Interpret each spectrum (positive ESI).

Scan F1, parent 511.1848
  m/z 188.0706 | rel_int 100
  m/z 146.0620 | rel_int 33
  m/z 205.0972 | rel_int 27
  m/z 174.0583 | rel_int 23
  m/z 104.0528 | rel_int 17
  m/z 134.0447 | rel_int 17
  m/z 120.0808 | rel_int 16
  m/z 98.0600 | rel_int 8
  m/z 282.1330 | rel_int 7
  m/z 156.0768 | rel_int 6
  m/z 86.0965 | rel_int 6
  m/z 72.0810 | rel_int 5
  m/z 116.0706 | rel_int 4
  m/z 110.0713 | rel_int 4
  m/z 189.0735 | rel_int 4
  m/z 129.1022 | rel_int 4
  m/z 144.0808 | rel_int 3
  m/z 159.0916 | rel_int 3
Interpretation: Fragments with one fitting formula: 120.0808 C8H10N+, 98.0600 C5H8NO+, 86.0965 C5H12N+. Commonly read as 120.0808 (phenylalanine immonium), though other structures fit. No formula scored well. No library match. It comes off at 48 s.

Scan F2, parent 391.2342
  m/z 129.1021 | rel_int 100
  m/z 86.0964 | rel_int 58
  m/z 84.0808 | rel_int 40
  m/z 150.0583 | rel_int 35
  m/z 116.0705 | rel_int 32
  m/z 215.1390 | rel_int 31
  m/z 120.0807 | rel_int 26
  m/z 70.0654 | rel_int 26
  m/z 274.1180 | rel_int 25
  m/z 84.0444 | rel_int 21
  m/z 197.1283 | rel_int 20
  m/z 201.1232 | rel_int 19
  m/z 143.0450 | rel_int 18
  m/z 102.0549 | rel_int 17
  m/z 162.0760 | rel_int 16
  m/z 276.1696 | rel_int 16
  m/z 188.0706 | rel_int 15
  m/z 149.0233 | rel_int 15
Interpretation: Fragments with one fitting formula: 143.0450 C5H7N2O3+, 120.0807 C8H10N+, 116.0705 C5H10NO2+, 102.0549 C4H8NO2+, 86.0964 C5H12N+, 84.0808 C5H10N+, 84.0444 C4H6NO+, 70.0654 C4H8N+. Commonly read as 120.0807 (phenylalanine immonium), 86.0964 (leucine or isoleucine immonium), 84.0808 (lysine or pipecolate immonium), though other structures fit. No formula scored well. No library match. It comes off at 93 s.

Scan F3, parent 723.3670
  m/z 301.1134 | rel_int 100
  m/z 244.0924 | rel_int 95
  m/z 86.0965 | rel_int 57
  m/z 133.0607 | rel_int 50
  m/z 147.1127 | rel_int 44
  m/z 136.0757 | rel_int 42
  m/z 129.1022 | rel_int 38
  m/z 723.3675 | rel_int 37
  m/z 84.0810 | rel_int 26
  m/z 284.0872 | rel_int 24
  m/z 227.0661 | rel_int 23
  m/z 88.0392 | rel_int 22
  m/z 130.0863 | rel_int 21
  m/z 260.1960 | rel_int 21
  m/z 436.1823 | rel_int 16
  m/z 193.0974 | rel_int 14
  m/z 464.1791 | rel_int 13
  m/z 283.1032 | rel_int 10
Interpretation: Fragments with one fitting formula: 147.1127 C6H15N2O2+, 136.0757 C8H10NO+, 130.0863 C6H12NO2+, 129.1022 C6H13N2O+, 88.0392 C3H6NO2+, 86.0965 C5H12N+, 84.0810 C5H10N+. Commonly read as 136.0757 (tyrosine immonium), 86.0965 (leucine or isoleucine immonium), 84.0810 (lysine or pipecolate immonium), though other structures fit. No formula scored well. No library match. It comes off at 72 s.

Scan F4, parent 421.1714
  m/z 188.0707 | rel_int 100 | assignment C11H10NO2+
  m/z 205.0973 | rel_int 48 | assignment C11H13N2O2+
  m/z 70.0654 | rel_int 40 | assignment C4H8N+
  m/z 86.0965 | rel_int 38 | assignment C5H12N+
  m/z 144.0656 | rel_int 28 | assignment C6H10NO3+
  m/z 159.0916 | rel_int 23 | assignment C10H11N2+
  m/z 189.0875 | rel_int 23 | assignment C7H13N2O4+
  m/z 116.0706 | rel_int 18 | assignment C5H10NO2+
  m/z 72.0811 | rel_int 17 | assignment C4H10N+
  m/z 110.0713 | rel_int 14 | assignment C5H8N3+
  m/z 84.0809 | rel_int 14 | assignment C5H10N+
  m/z 84.0445 | rel_int 12 | assignment C4H6NO+
  m/z 129.1023 | rel_int 12 | assignment C6H13N2O+
  m/z 217.0819 | rel_int 12 | assignment C8H13N2O5+
  m/z 146.0600 | rel_int 12 | assignment C9H8NO+
  m/z 126.0550 | rel_int 12 | assignment C6H8NO2+
  m/z 88.0393 | rel_int 10 | assignment C3H6NO2+
  m/z 156.0768 | rel_int 10 | assignment C6H10N3O2+
Interpretation: Tentatively NC(CCC(=O)O)C(=O)NC(CO)C(=O)NC(Cc1c[nH]c2ccccc12)C(=O)O or a related isomer (C19H24N4O7, [M+H]+). Estimated probability 0.52. It comes off at 99 s.

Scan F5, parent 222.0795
  m/z 104.0528 | rel_int 100 | assignment C4H10NS+
  m/z 174.0761 | rel_int 98 | assignment C7H12NO4+ loss of CH4S
  m/z 128.0706 | rel_int 70 | assignment C6H10NO2+ loss of C2H6O2S
  m/z 56.0499 | rel_int 36 | assignment C3H6N+
  m/z 176.0739 | rel_int 36 | assignment C7H14NO2S+ loss of CH2O2
  m/z 61.0110 | rel_int 33 | assignment C2H5S+
  m/z 150.0583 | rel_int 24 | assignment C5H12NO2S+ from *NC(CCSC)C(=O)O
  m/z 133.0318 | rel_int 21 | assignment C5H9O2S+ from *C(CCSC)C(=O)O
  m/z 136.0758 | rel_int 12 | assignment C8H10NO+ loss of H6O3S
  m/z 102.0549 | rel_int 12 | assignment C4H8NO2+
  m/z 110.0601 | rel_int 10 | assignment C6H8NO+
  m/z 134.0269 | rel_int 7 | assignment C4H8NO2S+ loss of C4H8O2
  m/z 84.0445 | rel_int 7 | assignment C4H6NO+
  m/z 73.0286 | rel_int 7 | assignment C3H5O2+
  m/z 130.0499 | rel_int 6 | assignment C5H8NO3+ loss of C3H8OS
  m/z 120.0808 | rel_int 6 | assignment C8H10N+
  m/z 86.0964 | rel_int 6 | assignment C5H12N+
  m/z 84.0809 | rel_int 5 | assignment C5H10N+
Interpretation: [M+H]+ of C8H15NO4S, probably N-lactoyl-Methionine, CSCCC(NC(=O)C(C)O)C(=O)O. Class: Carboxylic acids and derivatives. Estimated probability 0.75. It comes off at 79 s.
Possible structures for C8H15NO4S [M+H]+ (probability): N-lactoyl-Methionine, CSCCC(NC(=O)C(C)O)C(=O)O (0.75) | not listed (0.25)

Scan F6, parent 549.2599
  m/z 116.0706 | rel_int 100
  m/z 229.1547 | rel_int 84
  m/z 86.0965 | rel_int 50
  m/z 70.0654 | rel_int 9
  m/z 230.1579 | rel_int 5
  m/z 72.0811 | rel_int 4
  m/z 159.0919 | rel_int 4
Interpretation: Fragments with one fitting formula: 116.0706 C5H10NO2+, 86.0965 C5H12N+, 70.0654 C4H8N+. Commonly read as 86.0965 (leucine or isoleucine immonium), though other structures fit. No formula scored well. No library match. It comes off at 59 s.

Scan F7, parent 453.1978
  m/z 120.0807 | rel_int 100 | assignment C8H10N+
  m/z 72.0810 | rel_int 29 | assignment C4H10N+
  m/z 136.0756 | rel_int 23 | assignment C8H10NO+
  m/z 267.1334 | rel_int 9 | assignment C13H19N2O4+
  m/z 86.0964 | rel_int 8 | assignment C5H12N+
  m/z 187.0714 | rel_int 7 | assignment C7H11N2O4+
  m/z 159.0763 | rel_int 7 | assignment C6H11N2O3+
  m/z 84.0445 | rel_int 6 | assignment C4H6NO+
  m/z 102.0548 | rel_int 6 | assignment C4H8NO2+
  m/z 173.0558 | rel_int 6 | assignment C6H9N2O4+
  m/z 70.0653 | rel_int 6 | assignment C4H8N+
  m/z 249.1243 | rel_int 5 | assignment C13H17N2O3+
  m/z 110.0713 | rel_int 5 | assignment C5H8N3+
  m/z 116.0705 | rel_int 5 | assignment C5H10NO2+
  m/z 141.0657 | rel_int 4 | assignment C6H9N2O2+
  m/z 166.0863 | rel_int 4 | assignment C9H12NO2+
  m/z 129.1020 | rel_int 4 | assignment C6H13N2O+
  m/z 177.1020 | rel_int 4 | assignment C10H13N2O+
Interpretation: Best ion formula, uncertain: C20H29N4O8+. Estimated probability 0.70. It comes off at 72 s.

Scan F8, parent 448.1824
  m/z 86.0965 | rel_int 100 | assignment C5H12N+
  m/z 147.0763 | rel_int 87 | assignment C5H11N2O3+
  m/z 130.0499 | rel_int 64 | assignment C5H8NO3+
  m/z 274.1181 | rel_int 38 | assignment C14H16N3O3+
  m/z 187.1076 | rel_int 35 | assignment C8H15N2O3+
  m/z 72.0810 | rel_int 27 | assignment C4H10N+
  m/z 143.0451 | rel_int 27 | assignment C5H7N2O3+
  m/z 84.0444 | rel_int 22 | assignment C4H6NO+
  m/z 132.0807 | rel_int 22 | assignment C9H10N+
  m/z 215.1027 | rel_int 21 | assignment C9H15N2O4+
  m/z 187.0868 | rel_int 20 | assignment C11H11N2O+
  m/z 130.0646 | rel_int 17 | assignment C9H8N+
  m/z 159.0916 | rel_int 14 | assignment C10H11N2+
  m/z 284.1025 | rel_int 14 | assignment C15H14N3O3+
  m/z 102.0549 | rel_int 13 | assignment C4H8NO2+
  m/z 201.1230 | rel_int 12 | assignment C9H17N2O3+
  m/z 233.1494 | rel_int 12 | assignment C10H21N2O4+
  m/z 70.0654 | rel_int 12 | assignment C4H8N+
Interpretation: Best ion formula, uncertain: C20H26N5O7+. Estimated probability 0.57. It comes off at 66 s.
Possible structures for C20H25N5O7 [M+H]+ (probability): NC(=O)CCC(NC(=O)C(CC(=O)O)NC(=O)C(N)Cc1c[nH]c2ccccc12)C(=O)O (0.19) | NC(=O)CCC(NC(=O)C(Cc1c[nH]c2ccccc12)NC(=O)C(N)CC(=O)O)C(=O)O (0.13) | NC(=O)C(CCC(=O)O)NC(=O)C(Cc1c[nH]c2ccccc12)NC(=O)C(N)CC(=O)O (in silico) (0.03) | not listed (0.65)

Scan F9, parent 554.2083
  m/z 120.0807 | rel_int 100 | assignment C8H10N+
  m/z 288.0819 | rel_int 30
  m/z 173.0556 | rel_int 25 | assignment C6H9N2O4+
  m/z 72.0810 | rel_int 24 | assignment C4H10N+
  m/z 213.1233 | rel_int 18 | assignment C10H17N2O3+
  m/z 129.1021 | rel_int 14 | assignment C6H13N2O+
  m/z 70.0653 | rel_int 14 | assignment C4H8N+
  m/z 181.0607 | rel_int 14 | assignment C8H9N2O3+
  m/z 88.0393 | rel_int 13 | assignment C3H6NO2+
  m/z 211.1440 | rel_int 11 | assignment C11H19N2O2+
  m/z 267.1332 | rel_int 11 | assignment C13H19N2O4+
  m/z 145.0606 | rel_int 11 | assignment C5H9N2O3+
  m/z 136.0756 | rel_int 10 | assignment C8H10NO+
  m/z 326.2068 | rel_int 10 | assignment C16H28N3O4+
  m/z 177.1021 | rel_int 8 | assignment C10H13N2O+
  m/z 199.0713 | rel_int 8 | assignment C8H11N2O4+
  m/z 256.0925 | rel_int 8 | assignment C10H14N3O5+
  m/z 327.1660 | rel_int 8
Interpretation: Best ion formula, uncertain: C23H32N5O11+. Estimated probability 0.55. It comes off at 68 s.

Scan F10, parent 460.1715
  m/z 86.0965 | rel_int 100 | assignment C5H12N+
  m/z 251.1024 | rel_int 59 | assignment C12H15N2O4+
  m/z 136.0757 | rel_int 39 | assignment C8H10NO+
  m/z 70.0654 | rel_int 31 | assignment C4H8N+
  m/z 72.0810 | rel_int 31 | assignment C4H10N+
  m/z 116.0706 | rel_int 16 | assignment C5H10NO2+
  m/z 229.1545 | rel_int 16 | assignment C11H21N2O3+
  m/z 215.1389 | rel_int 10 | assignment C10H19N2O3+
  m/z 129.1022 | rel_int 9 | assignment C6H13N2O+
  m/z 84.0808 | rel_int 9 | assignment C5H10N+
  m/z 182.0812 | rel_int 8 | assignment C9H12NO3+
  m/z 230.0771 | rel_int 8 | assignment C8H12N3O5+
  m/z 84.0445 | rel_int 8 | assignment C4H6NO+
  m/z 85.0397 | rel_int 7 | assignment C3H5N2O+
  m/z 110.0712 | rel_int 7 | assignment C5H8N3+
  m/z 88.0393 | rel_int 7 | assignment C3H6NO2+
  m/z 201.1230 | rel_int 7 | assignment C9H17N2O3+
  m/z 185.1648 | rel_int 6 | assignment C10H21N2O+
Interpretation: Best ion formula, uncertain: C17H31N3NaO8S+. This ion alone may not settle the call. Estimated probability 0.84. It comes off at 95 s.

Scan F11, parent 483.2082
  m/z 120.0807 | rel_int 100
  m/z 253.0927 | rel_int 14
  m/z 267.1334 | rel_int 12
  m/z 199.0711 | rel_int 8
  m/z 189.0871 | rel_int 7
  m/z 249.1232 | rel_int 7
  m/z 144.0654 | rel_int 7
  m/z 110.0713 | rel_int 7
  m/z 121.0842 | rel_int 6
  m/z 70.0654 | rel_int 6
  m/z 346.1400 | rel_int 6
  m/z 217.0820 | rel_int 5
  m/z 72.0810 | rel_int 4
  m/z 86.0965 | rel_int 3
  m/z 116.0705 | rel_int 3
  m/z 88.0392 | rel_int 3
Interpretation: Fragments with one fitting formula: 144.0654 C6H10NO3+, 120.0807 C8H10N+, 70.0654 C4H8N+. Commonly read as 120.0807 (phenylalanine immonium), though other structures fit. Tentative formulas, best first: C21H31N4O9+ (100% of fragment height). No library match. It comes off at 65 s.

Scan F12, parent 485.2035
  m/z 188.0706 | rel_int 100 | assignment C11H10NO2+
  m/z 166.0863 | rel_int 59 | assignment C9H12NO2+
  m/z 120.0808 | rel_int 57 | assignment C8H10N+
  m/z 281.1126 | rel_int 49 | assignment C13H17N2O5+
  m/z 205.0972 | rel_int 27 | assignment C11H13N2O2+
  m/z 235.1077 | rel_int 25 | assignment C12H15N2O3+
  m/z 146.0600 | rel_int 20 | assignment C9H8NO+
  m/z 200.0705 | rel_int 18 | assignment C12H10NO2+
  m/z 246.0759 | rel_int 17 | assignment C13H12NO4+
  m/z 88.0394 | rel_int 15 | assignment C3H6NO2+
  m/z 263.1024 | rel_int 15 | assignment C13H15N2O4+
  m/z 221.0920 | rel_int 13 | assignment C11H13N2O3+
  m/z 175.0866 | rel_int 12 | assignment C10H11N2O+
  m/z 121.0841 | rel_int 9
  m/z 189.0736 | rel_int 6
  m/z 70.0654 | rel_int 6 | assignment C4H8N+
  m/z 245.0918 | rel_int 5 | assignment C13H13N2O3+
  m/z 129.1023 | rel_int 4 | assignment C6H13N2O+
Interpretation: Likely formula C24H28N4O7 ([M+H]+, ion C24H29N4O7+). Estimated probability 0.78. It comes off at 56 s.
Possible structures (probability): NC(Cc1ccccc1)C(=O)NCC(=O)NC(CC(=O)O)C(=O)NC(Cc1ccccc1)C(=O)O as [M+H]+ (in silico) (0.06) | O=C(O)CC(NC(Cc1c[nH]c2ccccc12)C(=O)O)C(=O)NC(Cc1ccccc1)C(=O)O as [M+NH4]+ (in silico) (0.05) | not listed (0.89)

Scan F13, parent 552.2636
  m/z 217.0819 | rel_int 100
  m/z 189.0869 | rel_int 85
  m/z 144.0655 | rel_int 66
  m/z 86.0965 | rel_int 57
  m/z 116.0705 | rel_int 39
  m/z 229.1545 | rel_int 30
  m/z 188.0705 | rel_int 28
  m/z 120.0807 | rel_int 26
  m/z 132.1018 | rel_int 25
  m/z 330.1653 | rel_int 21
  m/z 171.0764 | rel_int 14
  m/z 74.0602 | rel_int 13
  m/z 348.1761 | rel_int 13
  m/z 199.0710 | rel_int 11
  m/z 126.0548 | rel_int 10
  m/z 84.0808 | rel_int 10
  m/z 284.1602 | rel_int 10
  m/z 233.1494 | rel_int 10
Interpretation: Fragments with one fitting formula: 171.0764 C7H11N2O3+, 144.0655 C6H10NO3+, 120.0807 C8H10N+, 116.0705 C5H10NO2+, 86.0965 C5H12N+, 84.0808 C5H10N+, 74.0602 C3H8NO+. Commonly read as 120.0807 (phenylalanine immonium), 86.0965 (leucine or isoleucine immonium), though other structures fit. No formula scored well. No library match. It comes off at 52 s.

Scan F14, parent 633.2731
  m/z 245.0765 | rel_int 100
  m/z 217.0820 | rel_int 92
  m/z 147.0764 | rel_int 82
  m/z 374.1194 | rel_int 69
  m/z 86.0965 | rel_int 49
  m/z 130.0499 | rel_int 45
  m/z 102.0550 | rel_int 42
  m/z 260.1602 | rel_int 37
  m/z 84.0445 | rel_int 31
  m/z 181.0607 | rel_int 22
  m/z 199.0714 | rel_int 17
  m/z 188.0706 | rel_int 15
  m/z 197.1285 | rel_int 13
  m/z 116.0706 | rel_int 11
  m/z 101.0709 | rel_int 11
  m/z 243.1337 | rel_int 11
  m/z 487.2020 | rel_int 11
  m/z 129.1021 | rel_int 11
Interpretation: Fragments with one fitting formula: 147.0764 C5H11N2O3+, 130.0499 C5H8NO3+, 116.0706 C5H10NO2+, 102.0550 C4H8NO2+, 101.0709 C4H9N2O+, 86.0965 C5H12N+, 84.0445 C4H6NO+. Commonly read as 86.0965 (leucine or isoleucine immonium), 84.0445 (glutamate or glutamine fragment), though other structures fit. No formula scored well. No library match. It comes off at 49 s.

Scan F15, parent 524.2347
  m/z 86.0965 | rel_int 100 | assignment C5H12N+
  m/z 136.0757 | rel_int 91 | assignment C8H10NO+
  m/z 116.0706 | rel_int 64 | assignment C5H10NO2+
  m/z 251.1024 | rel_int 61 | assignment C12H15N2O4+
  m/z 120.0807 | rel_int 56 | assignment C8H10N+
  m/z 263.1386 | rel_int 47 | assignment C14H19N2O3+
  m/z 279.0970 | rel_int 37 | assignment C13H15N2O5+
  m/z 133.0607 | rel_int 30 | assignment C4H9N2O3+
  m/z 70.0654 | rel_int 22 | assignment C4H8N+
  m/z 72.0811 | rel_int 16 | assignment C4H10N+
  m/z 246.1449 | rel_int 16 | assignment C10H20N3O4+
  m/z 201.1234 | rel_int 16 | assignment C9H17N2O3+
  m/z 129.1022 | rel_int 15 | assignment C6H13N2O+
  m/z 84.0808 | rel_int 13 | assignment C5H10N+
  m/z 229.1180 | rel_int 11 | assignment C10H17N2O4+
  m/z 84.0445 | rel_int 11 | assignment C4H6NO+
  m/z 110.0713 | rel_int 11 | assignment C5H8N3+
  m/z 88.0393 | rel_int 10 | assignment C3H6NO2+
Interpretation: Tentatively CC(C)CC(NC(=O)C(N)Cc1ccc(O)cc1)C(=O)NC(CC(=O)O)C(=O)NC(CC(N)=O)C(=O)O or a related isomer (C23H33N5O9, [M+H]+). Class: Polypeptides. Estimated probability 0.52. It comes off at 89 s.

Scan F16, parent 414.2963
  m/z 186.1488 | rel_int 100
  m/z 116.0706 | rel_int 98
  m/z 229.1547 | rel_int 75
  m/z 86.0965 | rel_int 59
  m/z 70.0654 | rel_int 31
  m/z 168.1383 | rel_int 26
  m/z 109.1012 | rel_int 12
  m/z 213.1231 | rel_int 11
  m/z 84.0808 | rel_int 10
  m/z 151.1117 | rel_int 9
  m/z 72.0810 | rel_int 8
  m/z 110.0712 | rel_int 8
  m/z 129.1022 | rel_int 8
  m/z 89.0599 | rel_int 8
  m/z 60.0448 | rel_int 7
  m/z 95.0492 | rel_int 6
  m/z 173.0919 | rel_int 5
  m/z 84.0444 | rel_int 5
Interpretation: Fragments with one fitting formula: 173.0919 C7H13N2O3+, 151.1117 C10H15O+, 116.0706 C5H10NO2+, 110.0712 C5H8N3+, 109.1012 C8H13+, 95.0492 C6H7O+, 89.0599 C4H9O2+, 86.0965 C5H12N+, 84.0808 C5H10N+, 72.0810 C4H10N+, 70.0654 C4H8N+, 60.0448 C2H6NO+. Commonly read as 86.0965 (leucine or isoleucine immonium), 70.0654 (proline immonium), though other structures fit. Tentative formulas, best first: C21H40N3O5+ (98% of fragment height). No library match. It comes off at 61 s.

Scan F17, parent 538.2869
  m/z 86.0965 | rel_int 100 | assignment C5H12N+
  m/z 251.1024 | rel_int 76 | assignment C12H15N2O4+
  m/z 147.1127 | rel_int 52 | assignment C6H15N2O2+
  m/z 538.2871 | rel_int 46 | assignment C25H40N5O8+ (precursor)
  m/z 129.1021 | rel_int 39 | assignment C6H13N2O+
  m/z 120.0807 | rel_int 37 | assignment C8H10N+
  m/z 130.0862 | rel_int 33 | assignment C6H12NO2+
  m/z 279.0969 | rel_int 30 | assignment C13H15N2O5+
  m/z 84.0808 | rel_int 30 | assignment C5H10N+
  m/z 136.0756 | rel_int 29 | assignment C8H10NO+
  m/z 260.1964 | rel_int 23 | assignment C12H26N3O3+
  m/z 310.1732 | rel_int 17
  m/z 187.1076 | rel_int 14 | assignment C8H15N2O3+
  m/z 116.0706 | rel_int 11 | assignment C5H10NO2+
  m/z 133.0608 | rel_int 10 | assignment C4H9N2O3+
  m/z 72.0810 | rel_int 8 | assignment C4H10N+
  m/z 188.0705 | rel_int 8 | assignment C11H10NO2+
  m/z 147.0764 | rel_int 7 | assignment C5H11N2O3+
Interpretation: Likely formula C25H39N5O8 ([M+H]+, ion C25H40N5O8+). Class: Polypeptides. Estimated probability 0.77. It comes off at 50 s.

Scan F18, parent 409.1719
  m/z 120.0807 | rel_int 100 | assignment C8H10N+
  m/z 133.0607 | rel_int 35 | assignment C4H9N2O3+
  m/z 88.0393 | rel_int 20 | assignment C3H6NO2+
  m/z 84.0445 | rel_int 18 | assignment C4H6NO+
  m/z 70.0654 | rel_int 18 | assignment C4H8N+
  m/z 136.0757 | rel_int 17 | assignment C8H10NO+
  m/z 244.0922 | rel_int 16 | assignment C9H14N3O5+
  m/z 223.1077 | rel_int 15 | assignment C11H15N2O3+
  m/z 166.0861 | rel_int 14 | assignment C9H12NO2+
  m/z 213.1232 | rel_int 12 | assignment C10H17N2O3+
  m/z 72.0810 | rel_int 12 | assignment C4H10N+
  m/z 86.0965 | rel_int 10 | assignment C5H12N+
  m/z 227.0663 | rel_int 10 | assignment C9H11N2O5+
  m/z 102.0548 | rel_int 9 | assignment C4H8NO2+
  m/z 226.0823 | rel_int 6 | assignment C9H12N3O4+
  m/z 159.0766 | rel_int 6 | assignment C6H11N2O3+
  m/z 209.0553 | rel_int 5 | assignment C9H9N2O4+
  m/z 141.0658 | rel_int 5 | assignment C6H9N2O2+
Interpretation: Tentatively Gln-Asp-Phe, NC(=O)CCC(N)C(=O)NC(CC(=O)O)C(=O)NC(Cc1ccccc1)C(=O)O or a related isomer (C18H24N4O7, [M+H]+). Class: Polypeptides. Estimated probability 0.62. It comes off at 69 s.
Possible structures for C18H24N4O7 [M+H]+ (probability): Gln-Asp-Phe, NC(=O)CCC(N)C(=O)NC(CC(=O)O)C(=O)NC(Cc1ccccc1)C(=O)O (0.62) | not listed (0.38)

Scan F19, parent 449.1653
  m/z 274.1182 | rel_int 100 | assignment C14H16N3O3+
  m/z 143.0451 | rel_int 65 | assignment C5H7N2O3+
  m/z 132.0808 | rel_int 58 | assignment C9H10N+
  m/z 187.0866 | rel_int 50 | assignment C11H11N2O+
  m/z 86.0965 | rel_int 45 | assignment C5H12N+
  m/z 72.0810 | rel_int 37 | assignment C4H10N+
  m/z 159.0917 | rel_int 35 | assignment C10H11N2+
  m/z 130.0651 | rel_int 35 | assignment C9H8N+
  m/z 302.1128 | rel_int 34 | assignment C15H16N3O4+
  m/z 284.1025 | rel_int 30 | assignment C15H14N3O3+
  m/z 158.0839 | rel_int 21 | assignment C10H10N2+•
  m/z 201.1232 | rel_int 20 | assignment C9H17N2O3+
  m/z 270.1234 | rel_int 18 | assignment C15H16N3O2+
  m/z 169.0759 | rel_int 16 | assignment C11H9N2+
  m/z 256.1079 | rel_int 14 | assignment C14H14N3O2+
  m/z 202.1270 | rel_int 14
  m/z 157.0609 | rel_int 13 | assignment C6H9N2O3+
  m/z 87.0997 | rel_int 12
Interpretation: Tentatively NC(CC(=O)O)C(=O)NC(Cc1c[nH]c2ccccc12)C(=O)NC(CCC(=O)O)C(=O)O or a related isomer (C20H24N4O8, [M+H]+). Class: Polypeptides. Estimated probability 0.69. It comes off at 80 s.
Possible structures for C20H24N4O8 [M+H]+ (probability): NC(CC(=O)O)C(=O)NC(Cc1c[nH]c2ccccc12)C(=O)NC(CCC(=O)O)C(=O)O (0.69) | not listed (0.31)

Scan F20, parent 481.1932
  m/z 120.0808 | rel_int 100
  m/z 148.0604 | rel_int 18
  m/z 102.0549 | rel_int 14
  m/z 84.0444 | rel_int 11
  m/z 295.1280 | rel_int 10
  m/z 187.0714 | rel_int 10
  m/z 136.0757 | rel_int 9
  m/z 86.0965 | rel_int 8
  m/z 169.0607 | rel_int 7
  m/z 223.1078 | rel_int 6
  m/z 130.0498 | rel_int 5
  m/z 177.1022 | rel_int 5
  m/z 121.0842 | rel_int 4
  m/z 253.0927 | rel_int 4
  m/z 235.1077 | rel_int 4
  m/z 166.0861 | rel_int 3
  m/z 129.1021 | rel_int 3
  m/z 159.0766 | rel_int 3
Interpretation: Fragments with one fitting formula: 169.0607 C7H9N2O3+, 136.0757 C8H10NO+, 130.0498 C5H8NO3+, 120.0808 C8H10N+, 102.0549 C4H8NO2+, 86.0965 C5H12N+, 84.0444 C4H6NO+. Commonly read as 120.0808 (phenylalanine immonium), though other structures fit. No formula scored well. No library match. It comes off at 80 s.

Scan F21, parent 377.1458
  m/z 132.0807 | rel_int 100 | assignment C9H10N+
  m/z 70.0654 | rel_int 96 | assignment C4H8N+
  m/z 216.1131 | rel_int 94 | assignment C12H14N3O+
  m/z 187.0865 | rel_int 76 | assignment C11H11N2O+
  m/z 244.1078 | rel_int 61 | assignment C13H14N3O2+
  m/z 213.1233 | rel_int 54 | assignment C10H17N2O3+
  m/z 201.1232 | rel_int 49 | assignment C9H17N2O3+
  m/z 136.0756 | rel_int 48 | assignment C8H10NO+
  m/z 86.0964 | rel_int 46 | assignment C5H12N+
  m/z 85.0397 | rel_int 35 | assignment C3H5N2O+
  m/z 116.0705 | rel_int 29 | assignment C5H10NO2+
  m/z 233.1284 | rel_int 28 | assignment C13H17N2O2+
  m/z 159.0915 | rel_int 22 | assignment C10H11N2+
  m/z 72.0810 | rel_int 21 | assignment C4H10N+
  m/z 261.1227 | rel_int 19 | assignment C14H17N2O3+
  m/z 274.1183 | rel_int 15 | assignment C14H16N3O3+
  m/z 199.0869 | rel_int 14 | assignment C12H11N2O+
  m/z 88.0393 | rel_int 12 | assignment C3H6NO2+
Interpretation: Best ion formula, uncertain: C17H21N4O6+. Estimated probability 0.54. It comes off at 76 s.
Possible structures for C17H20N4O6 [M+H]+ (probability): NCC(=O)NC(Cc1c[nH]c2ccccc12)C(=O)NC(CC(=O)O)C(=O)O (0.32) | NC(Cc1c[nH]c2ccccc12)C(=O)NCC(=O)NC(CC(=O)O)C(=O)O (0.12) | NC(CC(=O)O)C(=O)NC(Cc1c[nH]c2ccccc12)C(=O)NCC(=O)O (0.03) | not listed (0.53)

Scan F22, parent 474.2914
  m/z 129.1021 | rel_int 100 | assignment C6H13N2O+
  m/z 86.0965 | rel_int 70 | assignment C5H12N+
  m/z 84.0808 | rel_int 49 | assignment C5H10N+
  m/z 72.0810 | rel_int 45 | assignment C4H10N+
  m/z 226.1186 | rel_int 37 | assignment C10H16N3O3+
  m/z 147.0764 | rel_int 33 | assignment C5H11N2O3+
  m/z 244.1290 | rel_int 33 | assignment C10H18N3O4+
  m/z 474.2920 | rel_int 27 | assignment C21H40N5O7+ (precursor)
  m/z 201.1232 | rel_int 23 | assignment C9H17N2O3+
  m/z 70.0654 | rel_int 21 | assignment C4H8N+
  m/z 209.0921 | rel_int 18 | assignment C10H13N2O3+
  m/z 229.1181 | rel_int 15 | assignment C10H17N2O4+
  m/z 357.2135 | rel_int 14 | assignment C16H29N4O5+
  m/z 130.0498 | rel_int 13 | assignment C5H8NO3+
  m/z 116.0705 | rel_int 11 | assignment C5H10NO2+
  m/z 187.1078 | rel_int 11 | assignment C8H15N2O3+
  m/z 215.1390 | rel_int 10 | assignment C10H19N2O3+
  m/z 339.2030 | rel_int 10 | assignment C16H27N4O4+
Interpretation: Likely formula C21H39N5O7 ([M+H]+, ion C21H40N5O7+). Estimated probability 0.84. It comes off at 57 s.
Possible structures for C21H39N5O7 [M+H]+ (probability): CC(C)CC(N)C(=O)NC(CC(=O)O)C(=O)NC(CCCCN)C(=O)NC(C(=O)O)C(C)C (in silico) (0.05) | CC(C)CC(N)C(=O)NC(CC(=O)O)C(=O)NC(C(=O)NC(CCCCN)C(=O)O)C(C)C (in silico) (0.05) | not listed (0.90)

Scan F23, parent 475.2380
  m/z 86.0964 | rel_int 100 | assignment C5H12N+
  m/z 72.0810 | rel_int 76 | assignment C4H10N+
  m/z 201.1232 | rel_int 25 | assignment C9H17N2O3+
  m/z 147.0763 | rel_int 25 | assignment C5H11N2O3+
  m/z 187.1076 | rel_int 24 | assignment C8H15N2O3+
  m/z 215.1388 | rel_int 22 | assignment C10H19N2O3+
  m/z 215.1031 | rel_int 17 | assignment C9H15N2O4+
  m/z 229.1182 | rel_int 15 | assignment C10H17N2O4+
  m/z 233.1129 | rel_int 13 | assignment C9H17N2O5+
  m/z 261.1435 | rel_int 13 | assignment C11H21N2O5+
  m/z 247.1283 | rel_int 11 | assignment C10H19N2O5+
  m/z 130.0499 | rel_int 11 | assignment C5H8NO3+
  m/z 243.1335 | rel_int 11 | assignment C11H19N2O4+
  m/z 84.0444 | rel_int 9 | assignment C4H6NO+
  m/z 84.0808 | rel_int 8 | assignment C5H10N+
  m/z 148.0604 | rel_int 8 | assignment C5H10NO4+
  m/z 102.0549 | rel_int 7 | assignment C4H8NO2+
  m/z 197.1280 | rel_int 7 | assignment C10H17N2O2+
Interpretation: Likely formula C20H34N4O9 ([M+H]+, ion C20H35N4O9+). Class: Polypeptides. Estimated probability 0.86. It comes off at 71 s.

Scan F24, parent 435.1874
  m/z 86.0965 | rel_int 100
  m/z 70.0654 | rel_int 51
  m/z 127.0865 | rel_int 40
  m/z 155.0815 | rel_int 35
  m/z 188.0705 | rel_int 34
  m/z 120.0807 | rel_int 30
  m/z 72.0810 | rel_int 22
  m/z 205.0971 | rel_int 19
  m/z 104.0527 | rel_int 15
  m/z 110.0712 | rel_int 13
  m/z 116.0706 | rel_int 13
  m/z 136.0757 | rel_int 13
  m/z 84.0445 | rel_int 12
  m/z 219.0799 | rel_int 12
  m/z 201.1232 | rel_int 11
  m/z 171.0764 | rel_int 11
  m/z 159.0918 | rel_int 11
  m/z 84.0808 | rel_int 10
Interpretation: Fragments with one fitting formula: 171.0764 C7H11N2O3+, 159.0918 C10H11N2+, 155.0815 C7H11N2O2+, 136.0757 C8H10NO+, 120.0807 C8H10N+, 116.0706 C5H10NO2+, 110.0712 C5H8N3+, 86.0965 C5H12N+, 84.0808 C5H10N+, 84.0445 C4H6NO+, 72.0810 C4H10N+, 70.0654 C4H8N+. Commonly read as 120.0807 (phenylalanine immonium), 86.0965 (leucine or isoleucine immonium), 70.0654 (proline immonium), though other structures fit. Tentative formulas, best first: C20H27N4O7+ (92% of fragment height). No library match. It comes off at 98 s.

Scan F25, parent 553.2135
  m/z 120.0807 | rel_int 100 | assignment C8H10N+
  m/z 295.1281 | rel_int 32 | assignment C14H19N2O5+
  m/z 148.0604 | rel_int 20 | assignment C5H10NO4+
  m/z 84.0444 | rel_int 17 | assignment C4H6NO+
  m/z 102.0549 | rel_int 15 | assignment C4H8NO2+
  m/z 259.0914 | rel_int 12 | assignment C10H15N2O6+
  m/z 136.0758 | rel_int 10 | assignment C8H10NO+
  m/z 86.0964 | rel_int 10 | assignment C5H12N+
  m/z 231.0957 | rel_int 10
  m/z 241.0818 | rel_int 9 | assignment C10H13N2O5+
  m/z 110.0712 | rel_int 6 | assignment C5H8N3+
  m/z 195.0754 | rel_int 6 | assignment C9H11N2O3+
  m/z 130.0499 | rel_int 6 | assignment C5H8NO3+
  m/z 70.0654 | rel_int 5 | assignment C4H8N+
  m/z 129.1022 | rel_int 5 | assignment C6H13N2O+
  m/z 156.0768 | rel_int 4 | assignment C6H10N3O2+
  m/z 277.1180 | rel_int 4 | assignment C14H17N2O4+
  m/z 213.0865 | rel_int 4 | assignment C9H13N2O4+
Interpretation: Best ion formula, uncertain: C24H33N4O11+. Estimated probability 0.57. It comes off at 85 s.
Possible structures for C24H32N4O11 [M+H]+ (probability): NC(Cc1ccccc1)C(=O)NC(CCC(=O)O)C(=O)NC(CCC(=O)O)C(=O)NC(CCC(=O)O)C(=O)O (in silico) (0.05) | NC(CCC(=O)O)C(=O)NC(CCC(=O)O)C(=O)NC(Cc1ccccc1)C(=O)NC(CCC(=O)O)C(=O)O (in silico) (0.03) | NC(CCC(=O)O)C(=O)NC(CCC(=O)O)C(=O)NC(CCC(=O)O)C(=O)NC(Cc1ccccc1)C(=O)O (in silico) (0.03) | not listed (0.89)

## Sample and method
Source given for the study: environmental samples
Acquired on: Q Exactive
Preparation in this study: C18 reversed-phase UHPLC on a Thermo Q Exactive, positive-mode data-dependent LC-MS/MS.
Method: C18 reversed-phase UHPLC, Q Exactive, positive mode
Study: EMP 500 Metabolomics
Repository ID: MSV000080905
